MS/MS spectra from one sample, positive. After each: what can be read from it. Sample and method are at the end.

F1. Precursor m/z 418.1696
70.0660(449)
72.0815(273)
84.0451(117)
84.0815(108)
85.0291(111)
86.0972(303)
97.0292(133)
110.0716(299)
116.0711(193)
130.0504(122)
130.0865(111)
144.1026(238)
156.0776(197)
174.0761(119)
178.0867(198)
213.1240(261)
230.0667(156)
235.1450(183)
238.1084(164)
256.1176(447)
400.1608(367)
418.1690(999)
Neutral losses: H2O to 400.1608, C6H10O5 to 256.1176, C6H12O6 to 238.1084. Low-mass fragments fit 156.0776 C6H10N3O2+, 144.1026 C7H14NO2+, 130.0504 C5H8NO3+, 116.0711 C5H10NO2+, 110.0716 C5H8N3+, 97.0292 C5H5O2+, 86.0972 C5H12N+, 85.0291 C4H5O2+, 84.0815 C5H10N+, 84.0451 C4H6NO+, 72.0815 C4H10N+, 70.0660 C4H8N+. Commonly read as 110.0716 (histidine immonium), 86.0972 (leucine or isoleucine immonium), 84.0815 (lysine or pipecolate immonium), though other structures fit. Observed at 346 s.

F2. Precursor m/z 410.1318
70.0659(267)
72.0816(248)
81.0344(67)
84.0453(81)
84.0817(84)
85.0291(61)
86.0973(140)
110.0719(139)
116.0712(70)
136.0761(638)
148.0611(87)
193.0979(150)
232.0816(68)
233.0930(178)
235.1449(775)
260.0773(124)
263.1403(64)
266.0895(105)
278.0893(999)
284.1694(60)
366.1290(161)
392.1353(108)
Low-mass fragments fit 148.0611 C5H10NO4+, 136.0761 C8H10NO+, 116.0712 C5H10NO2+, 110.0719 C5H8N3+, 86.0973 C5H12N+, 85.0291 C4H5O2+, 84.0817 C5H10N+, 84.0453 C4H6NO+, 81.0344 C5H5O+, 72.0816 C4H10N+, 70.0659 C4H8N+. Commonly read as 136.0761 (tyrosine immonium), 70.0659 (proline immonium), though other structures fit. Formula candidates: C19H19F3N3O4+, score 0.42. Observed at 346 s.

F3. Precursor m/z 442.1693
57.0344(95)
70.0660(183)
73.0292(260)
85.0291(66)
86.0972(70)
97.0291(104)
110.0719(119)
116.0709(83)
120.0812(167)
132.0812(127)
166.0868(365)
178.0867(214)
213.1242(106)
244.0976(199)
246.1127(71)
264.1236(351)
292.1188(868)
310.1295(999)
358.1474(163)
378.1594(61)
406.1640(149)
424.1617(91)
Neutral losses: C5H8O4 to 310.1295. Low-mass fragments fit 132.0812 C9H10N+, 120.0812 C8H10N+, 116.0709 C5H10NO2+, 110.0719 C5H8N3+, 97.0291 C5H5O2+, 86.0972 C5H12N+, 85.0291 C4H5O2+, 73.0292 C3H5O2+, 70.0660 C4H8N+, 57.0344 C3H5O+. Commonly read as 120.0812 (phenylalanine immonium), 70.0660 (proline immonium), though other structures fit. Formula candidates: C14H29N5O9P+, score 0.11. Observed at 344 s.

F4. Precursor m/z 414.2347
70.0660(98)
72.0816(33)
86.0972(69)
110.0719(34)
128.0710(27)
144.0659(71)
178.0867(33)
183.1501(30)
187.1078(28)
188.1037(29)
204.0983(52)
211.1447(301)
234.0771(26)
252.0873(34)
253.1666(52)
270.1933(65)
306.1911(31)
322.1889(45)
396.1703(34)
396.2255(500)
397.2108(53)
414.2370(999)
Best ion formula, uncertain: C18H32N5O6+. Observed at 346 s.
Annotated peaks: 70.0660: C4H8N+ | 72.0816: C4H10N+ | 86.0972: C5H12N+ | 110.0719: C5H8N3+ | 128.0710: C6H10NO2+ | 144.0659: C6H10NO3+ | 178.0867: C10H12NO2+ | 183.1501: C10H19N2O+ | 187.1078: C8H15N2O3+ | 188.1037: C7H14N3O3+ | 204.0983: C7H14N3O4+ | 211.1447: C11H19N2O2+ | 252.0873: C12H14NO5+ (C6H18N4O lost) | 270.1933: C12H24N5O2+ (C6H8O4 lost) | 322.1889: C15H24N5O3+ (C3H8O3 lost) | 396.2255: C18H30N5O5+ (H2O lost) | 397.2108: C18H29N4O6+ (NH3 lost) | 414.2370: C18H32N5O6+ (precursor)

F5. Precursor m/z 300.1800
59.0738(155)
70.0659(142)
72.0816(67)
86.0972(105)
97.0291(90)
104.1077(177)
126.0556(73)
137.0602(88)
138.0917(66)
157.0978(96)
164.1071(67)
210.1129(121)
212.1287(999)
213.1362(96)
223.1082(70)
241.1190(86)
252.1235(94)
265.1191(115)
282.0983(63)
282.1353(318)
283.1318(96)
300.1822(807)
Best ion formula, uncertain: C15H26NO5+. Observed at 346 s.
Annotated peaks: 70.0659: C4H8N+ | 72.0816: C4H10N+ | 86.0972: C5H12N+ | 97.0291: C5H5O2+ | 104.1077: C5H14NO+ (C10H12O4 lost) | 126.0556: C6H8NO2+ (C9H18O3 lost) | 137.0602: C8H9O2+ (C7H17NO3 lost) | 138.0917: C8H12NO+ (C7H14O4 lost) | 164.1071: C10H14NO+ (C5H12O4 lost) | 210.1129: C11H16NO3+ (C4H10O2 lost) | 212.1287: C11H18NO3+ (C4H8O2 lost) | 252.1235: C13H18NO4+ (C2H8O lost) | 300.1822: C15H26NO5+ (precursor)

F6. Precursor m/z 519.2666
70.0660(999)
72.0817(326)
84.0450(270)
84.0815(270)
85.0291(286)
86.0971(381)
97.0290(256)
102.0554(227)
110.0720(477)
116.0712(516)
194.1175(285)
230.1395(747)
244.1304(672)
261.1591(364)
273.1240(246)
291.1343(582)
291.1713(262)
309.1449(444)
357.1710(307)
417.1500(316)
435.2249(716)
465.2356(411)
Best ion formula, uncertain: C22H39N4O10+. This spectrum alone may not be enough to confirm it. Observed at 345 s.
Annotated peaks: 70.0660: C4H8N+ | 72.0817: C4H10N+ | 84.0450: C4H6NO+ | 84.0815: C5H10N+ | 85.0291: C4H5O2+ | 86.0971: C5H12N+ | 97.0290: C5H5O2+ | 102.0554: C4H8NO2+ | 110.0720: C5H8N3+ | 116.0712: C5H10NO2+ | 230.1395: C11H20NO4+ | 244.1304: C10H18N3O4+ | 273.1240: C15H17N2O3+ | 291.1713: C16H23N2O3+ | 309.1449: C15H21N2O5+ | 465.2356: C22H33N4O7+ (3 H2O lost)

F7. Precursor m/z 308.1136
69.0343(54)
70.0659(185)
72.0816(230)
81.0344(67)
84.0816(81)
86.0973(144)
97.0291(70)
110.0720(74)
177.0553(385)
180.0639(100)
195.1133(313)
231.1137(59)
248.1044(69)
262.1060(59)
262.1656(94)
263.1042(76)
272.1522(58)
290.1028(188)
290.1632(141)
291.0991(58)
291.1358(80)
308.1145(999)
Best ion formula, uncertain: C15H18NO6+. This scan alone may not settle the call. Observed at 346 s.
Annotated peaks: 69.0343: C4H5O+ | 70.0659: C4H8N+ | 72.0816: C4H10N+ | 81.0344: C5H5O+ | 84.0816: C5H10N+ | 86.0973: C5H12N+ | 97.0291: C5H5O2+ | 177.0553: C10H9O3+ (C5H9NO3 lost) | 290.1028: C15H16NO5+ (H2O lost) | 308.1145: C15H18NO6+ (precursor)

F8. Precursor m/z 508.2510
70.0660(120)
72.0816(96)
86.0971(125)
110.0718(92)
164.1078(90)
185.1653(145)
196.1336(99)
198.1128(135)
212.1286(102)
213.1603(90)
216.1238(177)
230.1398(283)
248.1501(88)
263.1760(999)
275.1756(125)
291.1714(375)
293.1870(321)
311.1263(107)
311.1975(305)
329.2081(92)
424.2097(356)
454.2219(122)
Ion C21H38N3O11+, likely [M+H]+ of C21H37N3O11; structure open. Observed at 345 s.
Annotated peaks: 70.0660: C4H8N+ | 72.0816: C4H10N+ | 86.0971: C5H12N+ | 110.0718: C5H8N3+ | 164.1078: C10H14NO+ | 185.1653: C10H21N2O+ | 196.1336: C11H18NO2+ | 198.1128: C10H16NO3+ | 212.1286: C11H18NO3+ | 213.1603: C11H21N2O2+ | 216.1238: C10H18NO4+ | 230.1398: C11H20NO4+ | 248.1501: C11H22NO5+ | 263.1760: C15H23N2O2+ | 293.1870: C16H25N2O3+ | 311.1975: C16H27N2O4+ (C5H11NO7 lost) | 329.2081: C16H29N2O5+ (C5H9NO6 lost) | 424.2097: C20H30N3O7+ (CH8O4 lost) | 454.2219: C21H32N3O8+ (3 H2O lost)

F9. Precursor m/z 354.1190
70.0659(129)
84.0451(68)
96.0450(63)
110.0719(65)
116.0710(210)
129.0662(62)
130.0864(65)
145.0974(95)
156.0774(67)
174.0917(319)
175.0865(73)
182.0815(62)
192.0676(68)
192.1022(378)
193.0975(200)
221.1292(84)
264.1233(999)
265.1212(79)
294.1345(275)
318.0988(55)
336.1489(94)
Low-mass fragments fit 156.0774 C6H10N3O2+, 145.0974 C6H13N2O2+, 129.0662 C5H9N2O2+, 116.0710 C5H10NO2+, 110.0719 C5H8N3+, 96.0450 C5H6NO+, 84.0451 C4H6NO+, 70.0659 C4H8N+. Observed at 344 s.

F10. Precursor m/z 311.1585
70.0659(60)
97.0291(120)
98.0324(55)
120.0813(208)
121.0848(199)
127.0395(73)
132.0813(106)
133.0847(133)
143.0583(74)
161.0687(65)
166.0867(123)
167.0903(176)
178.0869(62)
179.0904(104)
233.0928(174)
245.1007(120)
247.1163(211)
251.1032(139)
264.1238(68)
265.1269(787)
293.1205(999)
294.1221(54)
Low-mass fragments fit 132.0813 C9H10N+, 127.0395 C6H7O3+, 120.0813 C8H10N+, 97.0291 C5H5O2+, 70.0659 C4H8N+. Commonly read as 120.0813 (phenylalanine immonium), though other structures fit. Observed at 346 s.

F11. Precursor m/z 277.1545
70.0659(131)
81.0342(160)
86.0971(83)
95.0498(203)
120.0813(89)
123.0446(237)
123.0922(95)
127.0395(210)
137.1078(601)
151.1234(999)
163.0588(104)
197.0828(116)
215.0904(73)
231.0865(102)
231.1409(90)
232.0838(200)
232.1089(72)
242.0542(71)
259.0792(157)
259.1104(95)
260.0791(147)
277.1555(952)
Best ion formula, uncertain: C15H21N2O3+. Observed at 345 s.
Annotated peaks: 70.0659: C4H8N+ | 81.0342: C5H5O+ (C10H16N2O2 lost) | 86.0971: C5H12N+ (C10H9NO3 lost) | 95.0498: C6H7O+ (C9H14N2O2 lost) | 120.0813: C8H10N+ (C7H11NO3 lost) | 123.0446: C7H7O2+ (C8H14N2O lost) | 123.0922: C7H11N2+ (C8H10O3 lost) | 127.0395: C6H7O3+ (C9H14N2 lost) | 137.1078: C8H13N2+ (C7H8O3 lost) | 151.1234: C9H15N2+ (C6H6O3 lost) | 277.1555: C15H21N2O3+ (precursor)

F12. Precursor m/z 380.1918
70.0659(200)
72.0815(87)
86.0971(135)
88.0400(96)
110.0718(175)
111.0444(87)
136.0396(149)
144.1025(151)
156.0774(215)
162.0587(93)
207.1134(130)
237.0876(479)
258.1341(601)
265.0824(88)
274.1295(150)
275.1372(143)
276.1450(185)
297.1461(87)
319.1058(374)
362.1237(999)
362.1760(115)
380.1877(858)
Low-mass fragments fit 156.0774 C6H10N3O2+, 144.1025 C7H14NO2+, 111.0444 C6H7O2+, 110.0718 C5H8N3+, 88.0400 C3H6NO2+, 86.0971 C5H12N+, 72.0815 C4H10N+, 70.0659 C4H8N+. Commonly read as 110.0718 (histidine immonium), 70.0659 (proline immonium), though other structures fit. Observed at 345 s.

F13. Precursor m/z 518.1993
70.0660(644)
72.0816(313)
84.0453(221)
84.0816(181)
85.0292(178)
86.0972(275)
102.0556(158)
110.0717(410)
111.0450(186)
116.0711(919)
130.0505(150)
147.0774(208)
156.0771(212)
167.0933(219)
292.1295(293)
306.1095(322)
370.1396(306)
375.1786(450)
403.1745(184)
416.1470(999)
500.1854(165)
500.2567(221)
Low-mass fragments fit 167.0933 C7H11N4O+, 156.0771 C6H10N3O2+, 147.0774 C5H11N2O3+, 130.0505 C5H8NO3+, 116.0711 C5H10NO2+, 111.0450 C6H7O2+, 110.0717 C5H8N3+, 102.0556 C4H8NO2+, 86.0972 C5H12N+, 85.0292 C4H5O2+, 84.0816 C5H10N+, 84.0453 C4H6NO+, 72.0816 C4H10N+, 70.0660 C4H8N+. Commonly read as 110.0717 (histidine immonium), 86.0972 (leucine or isoleucine immonium), 84.0816 (lysine or pipecolate immonium), though other structures fit. Formula candidates: C22H28N7O8+, score 0.21. Observed at 345 s.

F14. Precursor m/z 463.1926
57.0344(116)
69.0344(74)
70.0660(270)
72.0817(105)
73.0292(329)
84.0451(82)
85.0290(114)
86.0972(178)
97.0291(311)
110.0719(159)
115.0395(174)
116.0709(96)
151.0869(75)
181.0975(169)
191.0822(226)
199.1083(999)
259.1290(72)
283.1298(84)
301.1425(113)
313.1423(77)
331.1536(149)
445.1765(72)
Best ion formula, uncertain: C19H31N2O11+. Observed at 345 s.
Annotated peaks: 57.0344: C3H5O+ | 69.0344: C4H5O+ | 70.0660: C4H8N+ | 72.0817: C4H10N+ | 73.0292: C3H5O2+ | 84.0451: C4H6NO+ | 85.0290: C4H5O2+ | 86.0972: C5H12N+ | 97.0291: C5H5O2+ | 115.0395: C5H7O3+ | 116.0709: C5H10NO2+ | 151.0869: C8H11N2O+ | 181.0975: C9H13N2O2+ | 191.0822: C10H11N2O2+ | 199.1083: C9H15N2O3+ | 259.1290: C11H19N2O5+ | 283.1298: C13H19N2O5+ (C6H12O6 lost)

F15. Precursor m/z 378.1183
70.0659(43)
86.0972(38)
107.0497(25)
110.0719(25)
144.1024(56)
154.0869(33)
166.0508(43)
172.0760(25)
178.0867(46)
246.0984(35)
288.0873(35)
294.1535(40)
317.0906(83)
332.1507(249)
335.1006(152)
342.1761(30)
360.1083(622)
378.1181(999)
Best ion formula, uncertain: C18H20NO8+. Observed at 346 s.
Annotated peaks: 70.0659: C4H8N+ | 86.0972: C5H12N+ | 107.0497: C7H7O+ | 144.1024: C7H14NO2+ | 154.0869: C8H12NO2+ | 166.0508: C8H8NO3+ | 172.0760: C11H10NO+ | 178.0867: C10H12NO2+ | 246.0984: C10H16NO6+ (C8H4O2 lost) | 288.0873: C15H14NO5+ (C3H6O3 lost) | 317.0906: C16H15NO6+• | 335.1006: C16H17NO7+• | 360.1083: C18H18NO7+ (H2O lost) | 378.1181: C18H20NO8+ (precursor)

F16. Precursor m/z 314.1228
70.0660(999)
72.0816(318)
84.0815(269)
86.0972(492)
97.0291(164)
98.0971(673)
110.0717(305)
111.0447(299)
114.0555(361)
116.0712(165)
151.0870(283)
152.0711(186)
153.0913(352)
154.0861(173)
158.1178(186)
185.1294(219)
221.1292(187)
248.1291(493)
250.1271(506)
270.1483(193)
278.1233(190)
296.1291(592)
Neutral losses: C6H10O5 to 152.0711, C8H13NO5 to 111.0447. Low-mass fragments fit 152.0711 C8H10NO2+, 151.0870 C8H11N2O+, 116.0712 C5H10NO2+, 114.0555 C5H8NO2+, 111.0447 C6H7O2+, 110.0717 C5H8N3+, 98.0971 C6H12N+, 97.0291 C5H5O2+, 86.0972 C5H12N+, 84.0815 C5H10N+, 72.0816 C4H10N+, 70.0660 C4H8N+. Commonly read as 110.0717 (histidine immonium), 86.0972 (leucine or isoleucine immonium), 84.0815 (lysine or pipecolate immonium), though other structures fit. Observed at 346 s.

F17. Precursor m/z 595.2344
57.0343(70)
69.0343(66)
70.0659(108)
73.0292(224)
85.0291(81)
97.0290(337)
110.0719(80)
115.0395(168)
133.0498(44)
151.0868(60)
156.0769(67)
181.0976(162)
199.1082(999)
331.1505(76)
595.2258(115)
Formula candidates: C24H39N2O15+, score 0.55. Assuming C24H39N2O15+: fragment formulas: 331.1505 C14H23N2O7+, 199.1082 C9H15N2O3+, 181.0976 C9H13N2O2+, 151.0868 C8H11N2O+, 133.0498 C5H9O4+, 115.0395 C5H7O3+, 97.0290 C5H5O2+, 85.0291 C4H5O2+, 73.0292 C3H5O2+, 70.0659 C4H8N+, 69.0343 C4H5O+, 57.0343 C3H5O+. Observed at 345 s.

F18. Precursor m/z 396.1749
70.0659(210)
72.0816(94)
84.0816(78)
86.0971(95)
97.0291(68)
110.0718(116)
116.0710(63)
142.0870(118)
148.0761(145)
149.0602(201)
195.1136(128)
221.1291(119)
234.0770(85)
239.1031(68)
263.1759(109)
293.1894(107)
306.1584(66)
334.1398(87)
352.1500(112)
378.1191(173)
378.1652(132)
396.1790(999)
Neutral losses: H2O to 378.1652. Low-mass fragments fit 142.0870 C7H12NO2+, 116.0710 C5H10NO2+, 110.0718 C5H8N3+, 97.0291 C5H5O2+, 86.0971 C5H12N+, 84.0816 C5H10N+, 72.0816 C4H10N+, 70.0659 C4H8N+. Commonly read as 110.0718 (histidine immonium), 86.0971 (leucine or isoleucine immonium), 84.0816 (lysine or pipecolate immonium), though other structures fit. Observed at 346 s.

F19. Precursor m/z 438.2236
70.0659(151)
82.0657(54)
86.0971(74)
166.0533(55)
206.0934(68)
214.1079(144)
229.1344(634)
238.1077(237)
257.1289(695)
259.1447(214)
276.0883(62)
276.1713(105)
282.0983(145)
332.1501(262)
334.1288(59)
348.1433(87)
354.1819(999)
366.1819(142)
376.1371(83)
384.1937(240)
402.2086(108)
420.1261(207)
Neutral losses: 3 H2O to 384.1937, C6H10O5 to 276.1713. Formula candidates: C21H32N3O7+, score 0.74. The first would be C21H31N3O7 as [M+H]+. Assuming C21H32N3O7+: assigned ions: 384.1937 C21H26N3O4+, 366.1819 C21H24N3O3+, 354.1819 C20H24N3O3+, 334.1288 C17H20NO6+, 332.1501 C18H22NO5+, 282.0983 C13H16NO6+, 276.1713 C15H22N3O2+, 276.0883 C14H14NO5+, 259.1447 C15H19N2O2+, 257.1289 C15H17N2O2+, 238.1077 C12H16NO4+, 229.1344 C14H17N2O+, 214.1079 C10H16NO4+, 206.0934 C10H12N3O2+, 86.0971 C5H12N+, 82.0657 C5H8N+, 70.0659 C4H8N+. Observed at 346 s.

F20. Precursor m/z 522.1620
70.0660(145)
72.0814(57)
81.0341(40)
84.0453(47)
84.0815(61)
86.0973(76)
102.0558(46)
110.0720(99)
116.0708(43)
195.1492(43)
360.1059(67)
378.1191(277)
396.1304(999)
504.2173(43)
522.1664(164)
Low-mass fragments fit 110.0720 C5H8N3+, 86.0973 C5H12N+, 84.0815 C5H10N+, 72.0814 C4H10N+, 70.0660 C4H8N+. Formula candidates: C25H24N5O8+, score 0.26. Observed at 346 s.

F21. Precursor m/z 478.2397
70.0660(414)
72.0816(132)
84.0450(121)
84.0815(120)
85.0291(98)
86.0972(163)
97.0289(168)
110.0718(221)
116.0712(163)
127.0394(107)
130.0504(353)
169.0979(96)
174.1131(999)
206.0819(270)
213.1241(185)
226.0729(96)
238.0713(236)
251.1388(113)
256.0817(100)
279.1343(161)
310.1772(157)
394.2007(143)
Low-mass fragments fit 174.1131 C8H16NO3+, 169.0979 C8H13N2O2+, 130.0504 C5H8NO3+, 127.0394 C6H7O3+, 116.0712 C5H10NO2+, 110.0718 C5H8N3+, 97.0289 C5H5O2+, 86.0972 C5H12N+, 85.0291 C4H5O2+, 84.0815 C5H10N+, 84.0450 C4H6NO+, 72.0816 C4H10N+, 70.0660 C4H8N+. Commonly read as 110.0718 (histidine immonium), 86.0972 (leucine or isoleucine immonium), 70.0660 (proline immonium), though other structures fit. Observed at 347 s.

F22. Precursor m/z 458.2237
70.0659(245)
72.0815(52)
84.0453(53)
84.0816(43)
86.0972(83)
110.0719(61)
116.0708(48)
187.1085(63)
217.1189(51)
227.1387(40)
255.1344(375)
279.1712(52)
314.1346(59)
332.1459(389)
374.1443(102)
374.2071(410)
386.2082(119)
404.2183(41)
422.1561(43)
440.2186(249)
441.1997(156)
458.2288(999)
Neutral losses: NH3 to 441.1997. Low-mass fragments fit 116.0708 C5H10NO2+, 110.0719 C5H8N3+, 86.0972 C5H12N+, 84.0816 C5H10N+, 84.0453 C4H6NO+, 72.0815 C4H10N+, 70.0659 C4H8N+. Commonly read as 86.0972 (leucine or isoleucine immonium), 70.0659 (proline immonium), though other structures fit. Formula candidates: C19H32N5O8+, score 0.10. Observed at 347 s.

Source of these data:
Source given for the study: cereal vinegar sediment (food)
Mass spectrometer: Q Exactive HF-X
Sample: material: cereal vinegar sediment; extract: 80% methanol; method: positive mode, HSS T3, Q Exactive HF-X
Data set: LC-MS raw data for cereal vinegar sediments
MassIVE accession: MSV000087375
